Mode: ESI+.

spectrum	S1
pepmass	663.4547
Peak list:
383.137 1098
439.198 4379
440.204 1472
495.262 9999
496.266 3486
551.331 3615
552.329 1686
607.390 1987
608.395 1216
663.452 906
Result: Tentative composition C42H64O4P+. This spectrum alone may not be enough to confirm it. Observed at 508 s.

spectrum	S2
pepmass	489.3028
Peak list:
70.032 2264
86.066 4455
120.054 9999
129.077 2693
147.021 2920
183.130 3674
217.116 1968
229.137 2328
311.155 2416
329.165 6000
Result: No annotation. Observed at 202 s.

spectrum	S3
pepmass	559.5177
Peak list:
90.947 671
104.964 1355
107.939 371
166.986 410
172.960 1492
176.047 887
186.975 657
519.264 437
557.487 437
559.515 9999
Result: Reads as inorganic or metal-containing ion. Estimated probability 0.80. Observed at 466 s.

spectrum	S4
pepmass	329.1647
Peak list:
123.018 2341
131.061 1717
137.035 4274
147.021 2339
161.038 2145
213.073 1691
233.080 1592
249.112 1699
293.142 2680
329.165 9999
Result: Likely calcium adduct ion: CaC16H28NO2Na+. Estimated probability 0.52. Observed at 216 s.

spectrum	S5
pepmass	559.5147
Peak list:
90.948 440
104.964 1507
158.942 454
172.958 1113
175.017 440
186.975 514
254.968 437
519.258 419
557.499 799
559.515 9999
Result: Reads as inorganic or metal-containing ion. This scan alone may not settle the call. Estimated probability 0.78. Observed at 491 s.

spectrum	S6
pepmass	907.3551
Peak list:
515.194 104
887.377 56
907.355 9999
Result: Tentative composition C42H60NaO20+. This scan alone may not settle the call. Estimated probability 0.69. Observed at 398 s.
Peak assignments: m/z 515.194 C18H36NaO15+; m/z 907.355 C42H60NaO20+ precursor

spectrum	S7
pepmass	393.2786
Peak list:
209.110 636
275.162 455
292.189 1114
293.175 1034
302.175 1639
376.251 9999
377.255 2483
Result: Candidate ion formulas, none certain: C19H41N2O4S+ (33% of fragment height). Neutral losses: NH3 to 376.251. Observed at 264 s.

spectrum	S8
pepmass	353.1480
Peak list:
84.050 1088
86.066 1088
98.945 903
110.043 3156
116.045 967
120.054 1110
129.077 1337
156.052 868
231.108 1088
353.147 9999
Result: Unassigned. Observed at 250 s.

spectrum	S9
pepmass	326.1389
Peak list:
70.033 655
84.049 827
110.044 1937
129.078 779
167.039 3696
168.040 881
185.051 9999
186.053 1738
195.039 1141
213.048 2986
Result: Tentative composition C19H20NO4+. This scan alone may not settle the call. Some main peaks are unassigned, so the spectrum may be mixed. Observed at 245 s.

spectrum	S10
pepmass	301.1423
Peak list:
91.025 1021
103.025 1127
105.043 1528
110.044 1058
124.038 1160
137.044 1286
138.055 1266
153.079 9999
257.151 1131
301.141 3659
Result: Neutral losses: CO2 to 257.151. Observed at 234 s.

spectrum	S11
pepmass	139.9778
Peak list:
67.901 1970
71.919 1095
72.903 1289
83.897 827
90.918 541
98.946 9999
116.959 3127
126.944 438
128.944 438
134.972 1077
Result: Reads as inorganic or metal-containing ion. Estimated probability 0.80. Observed at 576 s.

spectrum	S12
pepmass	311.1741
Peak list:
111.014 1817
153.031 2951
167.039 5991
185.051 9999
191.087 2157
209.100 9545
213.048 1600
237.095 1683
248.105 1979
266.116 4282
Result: Neutral losses: C2H7N to 266.116. Observed at 260 s.

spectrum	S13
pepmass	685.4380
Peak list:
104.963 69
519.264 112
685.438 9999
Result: [M+Na]+ of C42H63O4P; best candidate, uncertain: Tris(2,4-di-tert-butylphenyl)phosphate, CC(C)(C)c1ccc(OP(=O)(Oc2ccc(C(C)(C)C)cc2C(C)(C)C)Oc2ccc(C(C)(C)C)cc2C(C)(C)C)c(C(C)(C)C)c1. Another ion of the same compound would help confirm this. Estimated probability 0.67. Observed at 483 s.

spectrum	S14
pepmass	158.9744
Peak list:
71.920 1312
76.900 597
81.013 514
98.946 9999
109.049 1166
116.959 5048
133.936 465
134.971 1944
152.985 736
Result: Reads as inorganic or metal-containing ion. Estimated probability 0.80. Observed at 588 s.

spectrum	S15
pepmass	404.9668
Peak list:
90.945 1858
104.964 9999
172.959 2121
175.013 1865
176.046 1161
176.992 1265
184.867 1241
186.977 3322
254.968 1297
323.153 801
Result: Reads as inorganic or metal-containing ion. Estimated probability 0.80. Observed at 468 s.

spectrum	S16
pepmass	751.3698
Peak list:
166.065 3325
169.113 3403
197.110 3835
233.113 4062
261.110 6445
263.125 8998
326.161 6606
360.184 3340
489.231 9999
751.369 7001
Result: Tentative composition C38H51N6O10+. This spectrum alone may not be enough to confirm it. Estimated probability 0.60. Observed at 184 s.
Possible structures for C38H50N6O10 [M+H]+ (probability): CC(C)C(NC(=O)C1CCCN1C(=O)C(N)Cc1ccc(O)cc1)C(=O)NC(CCC(=O)O)C(=O)N1CCCC1C(=O)NC(Cc1ccccc1)C(=O)O, p=42%; not listed, p=58%
Peak assignments: m/z 166.065 C12H8N+; m/z 233.113 C9H17N2O5+; m/z 261.110 C11H13N6O2+; m/z 263.125 C11H15N6O2+; m/z 489.231 C19H33N6O9+; m/z 751.369 C38H51N6O10+ precursor

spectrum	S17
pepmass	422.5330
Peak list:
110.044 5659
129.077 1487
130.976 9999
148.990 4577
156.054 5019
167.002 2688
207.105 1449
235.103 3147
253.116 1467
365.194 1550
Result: Reads as inorganic or metal-containing ion. This scan alone may not settle the call. Estimated probability 0.78. Observed at 592 s.

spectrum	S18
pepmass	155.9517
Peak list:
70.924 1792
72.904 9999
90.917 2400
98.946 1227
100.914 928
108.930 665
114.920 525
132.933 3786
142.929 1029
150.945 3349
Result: Reads as inorganic or metal-containing ion. Estimated probability 0.80. Observed at 571 s.

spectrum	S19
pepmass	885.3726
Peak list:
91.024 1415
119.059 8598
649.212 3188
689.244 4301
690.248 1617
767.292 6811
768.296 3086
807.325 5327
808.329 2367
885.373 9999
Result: Tentative composition C42H61O20+. Another ion of the same compound would help confirm this. Observed at 395 s.

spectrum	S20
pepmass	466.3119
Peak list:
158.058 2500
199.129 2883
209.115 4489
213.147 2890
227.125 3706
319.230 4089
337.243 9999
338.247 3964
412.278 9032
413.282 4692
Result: Neutral losses: 3 H2O to 412.278. Observed at 231 s.

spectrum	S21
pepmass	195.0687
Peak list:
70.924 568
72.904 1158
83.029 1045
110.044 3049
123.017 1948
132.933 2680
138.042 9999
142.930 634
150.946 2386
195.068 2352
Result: Reads as inorganic or metal-containing ion. This scan alone may not settle the call. Estimated probability 0.78. Observed at 584 s.

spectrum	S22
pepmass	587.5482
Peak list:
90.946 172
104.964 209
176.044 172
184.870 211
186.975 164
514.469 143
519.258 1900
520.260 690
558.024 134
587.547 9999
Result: Reads as inorganic or metal-containing ion. This scan alone may not settle the call. Estimated probability 0.78. Observed at 420 s.

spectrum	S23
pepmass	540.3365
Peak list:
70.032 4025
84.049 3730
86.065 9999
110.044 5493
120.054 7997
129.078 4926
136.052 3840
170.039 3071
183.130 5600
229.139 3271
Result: No annotation. Observed at 219 s.

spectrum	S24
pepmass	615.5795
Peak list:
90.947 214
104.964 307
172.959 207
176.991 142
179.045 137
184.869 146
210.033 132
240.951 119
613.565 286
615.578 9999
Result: Reads as inorganic or metal-containing ion. Estimated probability 0.65. Observed at 533 s.

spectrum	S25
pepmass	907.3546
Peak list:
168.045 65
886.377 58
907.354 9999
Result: Tentative composition C42H60NaO20+. This scan alone may not settle the call. Observed at 394 s.

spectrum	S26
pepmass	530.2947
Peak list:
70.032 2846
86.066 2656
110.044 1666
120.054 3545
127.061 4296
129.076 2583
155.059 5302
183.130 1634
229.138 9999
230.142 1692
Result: Unassigned. Observed at 192 s.

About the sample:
Organism: Paenibacillus
Instrument: impact HD
Preparation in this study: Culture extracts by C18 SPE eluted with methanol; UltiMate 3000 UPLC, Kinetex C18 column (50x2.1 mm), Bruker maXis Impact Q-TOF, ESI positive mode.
Time: 48 h
Material: bacterial culture extract
Treatment: coffee extract
Medium: Nutrient Broth
Study: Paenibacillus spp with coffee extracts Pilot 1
